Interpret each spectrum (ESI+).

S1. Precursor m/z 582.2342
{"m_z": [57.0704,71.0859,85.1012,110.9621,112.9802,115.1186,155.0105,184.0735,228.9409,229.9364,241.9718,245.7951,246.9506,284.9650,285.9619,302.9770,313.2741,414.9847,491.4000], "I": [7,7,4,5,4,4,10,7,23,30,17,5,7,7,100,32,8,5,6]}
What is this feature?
Small ions: 71.0859 C5H11+, 57.0704 C4H9+. Retention 404 s.

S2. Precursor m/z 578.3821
{"m_z": [60.0811,86.0967,124.9998,184.0735,215.9564,271.9826,395.4438,456.5029,541.0523,578.3853], "I": [2,11,4,100,4,11,2,2,2,3], "ann": ["","C5H12N+","C2H6O4P+","C5H15NO4P+","","","","","","C29H57NO8P+ (precursor)"]}
Identity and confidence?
C29H57NO8P+; most likely C29H56NO8P as [M+H]+. No structure assigned. Class: Glycerophospholipids. Retention 408 s.

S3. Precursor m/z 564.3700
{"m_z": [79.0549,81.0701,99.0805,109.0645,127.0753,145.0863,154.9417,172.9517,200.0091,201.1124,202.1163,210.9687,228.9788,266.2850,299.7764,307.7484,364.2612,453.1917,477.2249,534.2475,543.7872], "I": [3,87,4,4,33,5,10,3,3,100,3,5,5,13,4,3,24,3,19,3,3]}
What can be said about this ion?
Small ions: 145.0863 C7H13O3+, 127.0753 C7H11O2+, 81.0701 C6H9+. Candidate ion formulas, none certain: C35H50NO5+ (score 0.10, explains 63%). Retention 419 s.

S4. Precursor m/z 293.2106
{"m_z": [57.0704,62.9373,67.0546,69.0704,81.0701,83.0856,90.9325,95.0856,109.1014,121.1012,123.1167,128.8763,131.0856,133.1002,135.1165,163.1479,230.8736,261.2206,293.2111], "I": [7,3,32,4,38,4,4,48,24,4,15,3,4,4,5,5,5,5,100], "ann": ["C4H9+","","C5H7+","C5H9+","C6H9+","C6H11+","","C7H11+","C8H13+","C9H13+","C9H15+","","C10H11+","","C10H15+","C12H19+","","","C18H29O3+ (precursor)"]}
Annotation?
Composition C18H29O3+; not identified further. A better scan would help confirm this. Retention 421 s.

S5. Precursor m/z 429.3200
{"m_z": [91.9093,91.9143,130.0448,311.2952,429.3185], "I": [4,6,5,16,100], "ann": ["","","","C20H39O2+","C22H46NaO6+ (precursor)"]}
Which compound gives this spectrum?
Tentatively Laureth-5, CCCCCCCCCCCCOCCOCCOCCOCCOCCO or a related isomer (C22H46O6, [M+Na]+). Class: Organooxygen compounds. Another ion of the same compound would help confirm this. Retention 422 s.

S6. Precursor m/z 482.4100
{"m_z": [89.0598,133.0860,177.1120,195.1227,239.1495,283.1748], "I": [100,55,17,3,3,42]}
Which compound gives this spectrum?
Small ions: 133.0860 C6H13O3+, 89.0598 C4H9O2+. Often a marker: 133.0860 (polyethylene glycol unit), 89.0598 (polyethylene glycol unit); isomers are possible. Retention 441 s.

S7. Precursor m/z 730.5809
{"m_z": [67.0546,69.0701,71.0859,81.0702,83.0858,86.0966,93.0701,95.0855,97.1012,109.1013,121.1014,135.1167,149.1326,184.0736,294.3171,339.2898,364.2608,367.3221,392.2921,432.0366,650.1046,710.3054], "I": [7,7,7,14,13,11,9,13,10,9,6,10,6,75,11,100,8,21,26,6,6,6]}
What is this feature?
Small ions: 149.1326 C11H17+, 135.1167 C10H15+, 121.1014 C9H13+, 109.1013 C8H13+, 97.1012 C7H13+, 95.0855 C7H11+, 93.0701 C7H9+, 86.0966 C5H12N+, 83.0858 C6H11+, 81.0702 C6H9+, 71.0859 C5H11+, 69.0701 C5H9+, 67.0546 C5H7+. Retention 519 s.

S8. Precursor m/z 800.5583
{"m_z": [53.0202,54.9243,66.9249,71.9778,86.0966,95.8938,162.9557,170.8099,184.0736,203.7858,250.3158,277.7259,675.5527,740.4609], "I": [4,4,5,5,27,5,10,5,100,5,5,6,6,6], "ann": ["","","","","C5H12N+","","","","","","","","",""]}
Which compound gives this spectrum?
Best ion formula, uncertain: C45H80NNaO7P+. Another ion of the same compound would help confirm this. Retention 529 s.

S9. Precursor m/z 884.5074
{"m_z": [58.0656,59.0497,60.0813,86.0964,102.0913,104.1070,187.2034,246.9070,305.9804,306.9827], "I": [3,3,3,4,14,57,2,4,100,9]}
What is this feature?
Small ions: 104.1070 C5H14NO+, 102.0913 C5H12NO+. Often a marker: 104.1070 (choline); isomers are possible. Retention 533 s.

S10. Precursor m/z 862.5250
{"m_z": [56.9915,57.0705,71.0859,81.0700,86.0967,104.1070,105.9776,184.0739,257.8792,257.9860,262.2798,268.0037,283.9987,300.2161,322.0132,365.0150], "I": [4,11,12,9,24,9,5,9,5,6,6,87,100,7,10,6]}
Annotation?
Small ions: 104.1070 C5H14NO+, 86.0967 C5H12N+, 81.0700 C6H9+, 71.0859 C5H11+, 57.0705 C4H9+. Retention 542 s.

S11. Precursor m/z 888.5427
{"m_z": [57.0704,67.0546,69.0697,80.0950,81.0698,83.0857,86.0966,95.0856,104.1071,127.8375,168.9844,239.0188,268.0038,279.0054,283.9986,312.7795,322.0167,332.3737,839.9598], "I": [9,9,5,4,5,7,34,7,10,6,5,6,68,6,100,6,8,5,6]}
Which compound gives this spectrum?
Small ions: 104.1071 C5H14NO+, 95.0856 C7H11+, 86.0966 C5H12N+, 83.0857 C6H11+, 81.0698 C6H9+, 69.0697 C5H9+, 67.0546 C5H7+, 57.0704 C4H9+. Often a marker: 86.0966 (leucine or isoleucine immonium); isomers are possible. Retention 546 s.

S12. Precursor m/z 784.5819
{"m_z": [51.0309,51.8947,57.0704,59.0497,71.0859,85.9057,86.0964,146.9819,184.0741,371.0999,572.3329,601.5232], "I": [5,5,9,9,6,7,51,100,49,7,7,9], "ann": ["","","C4H9+","C3H7O+","C5H11+","","C5H12N+","C2H5NaO4P+","","","C27H52NNaO8P+",""]}
Which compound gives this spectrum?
Composition C42H84NNaO8P+; not identified further. Class: Glycerophospholipids. Retention 563 s.

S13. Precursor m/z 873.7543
{"m_z": [55.0547,57.0703,67.0547,69.0703,71.0860,81.0702,83.0856,93.0699,95.0857,97.1012,107.0858,109.1013,121.1012,123.1171,135.1169,169.1225,169.1587,183.1381,251.2371,279.2312,577.5175,617.5128], "I": [17,39,61,36,36,75,35,21,100,24,21,43,25,17,18,18,31,87,32,21,20,24], "ann": ["C4H7+","C4H9+","C5H7+","C5H9+","C5H11+","C6H9+","C6H11+","C7H9+","C7H11+","C7H13+","C8H11+","C8H13+","C9H13+","C9H15+","C10H15+","C10H17O2+","C11H21O+","C11H19O2+","C17H31O+","C18H31O2+","C37H69O4+","C39H69O5+"]}
Best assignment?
Best ion formula, uncertain: C55H101O7+. Retention 596 s.

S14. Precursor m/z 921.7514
{"m_z": [55.0547,57.0704,67.0545,69.0702,79.0544,81.0702,83.0856,93.0701,95.0856,97.1013,109.1012,121.1013,135.1168,183.1385,186.1758,251.2373,319.2245,320.2289,562.2303,639.4968,680.8035,921.7527], "I": [8,7,16,23,5,25,18,8,33,8,20,13,7,4,4,4,100,8,4,21,4,6], "ann": ["C4H7+","C4H9+","C5H7+","C5H9+","C6H7+","C6H9+","C6H11+","C7H9+","C7H11+","C7H13+","C8H13+","C9H13+","C10H15+","C11H19O2+","","C17H31O+","C18H32NaO3+","","","","","C57H102NaO7+ (precursor)"]}
What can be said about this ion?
Best ion formula, uncertain: C57H102NaO7+. Retention 620 s.

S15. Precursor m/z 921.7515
{"m_z": [55.0550,57.0705,67.0546,69.0702,81.0700,83.0857,93.0699,95.0856,97.1015,107.0857,109.1015,121.1016,135.1167,153.1270,183.1382,319.2241,320.2291,490.6839,514.0664,639.4969,678.9142,880.4782], "I": [4,14,19,27,23,21,8,23,8,7,8,7,7,6,4,100,5,4,4,17,5,5], "ann": ["C4H7+","C4H9+","C5H7+","C5H9+","C6H9+","C6H11+","C7H9+","C7H11+","C7H13+","C8H11+","C8H13+","C9H13+","C10H15+","C10H17O+","C11H19O2+","C18H32NaO3+","","","","","",""]}
Identity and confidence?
Best ion formula, uncertain: C57H102NaO7+. Retention 650 s.

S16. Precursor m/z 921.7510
{"m_z": [55.0547,57.0706,67.0546,69.0702,80.9681,81.0701,83.0857,85.1013,95.0856,97.1011,107.0856,109.1013,121.1016,153.1278,254.7406,317.2104,319.2241,345.7580,639.4992,651.9451], "I": [7,4,9,24,5,26,25,5,31,10,7,21,16,7,5,6,100,5,33,5], "ann": ["C4H7+","C4H9+","C5H7+","C5H9+","","C6H9+","C6H11+","C6H13+","C7H11+","C7H13+","C8H11+","C8H13+","C9H13+","C10H17O+","","C20H29O3+","C18H32NaO3+","","C41H67O5+",""]}
Annotation?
Best ion formula, uncertain: C57H102NaO7+. Retention 680 s.

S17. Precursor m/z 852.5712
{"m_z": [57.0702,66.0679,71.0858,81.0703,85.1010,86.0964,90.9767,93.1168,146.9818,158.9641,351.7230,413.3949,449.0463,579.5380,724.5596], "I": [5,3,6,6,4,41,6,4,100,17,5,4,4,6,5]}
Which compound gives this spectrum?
Small ions: 86.0964 C5H12N+, 81.0703 C6H9+, 71.0858 C5H11+, 57.0702 C4H9+. Often a marker: 86.0964 (leucine or isoleucine immonium); isomers are possible. Retention 708 s.

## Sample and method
Source: Mus musculus
MS platform: Q Exactive
Preparation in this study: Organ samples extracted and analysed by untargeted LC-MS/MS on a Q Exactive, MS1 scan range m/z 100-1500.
Sample: material: lung; sex: female
Project: ABX 3D Mouse Plates 22-28
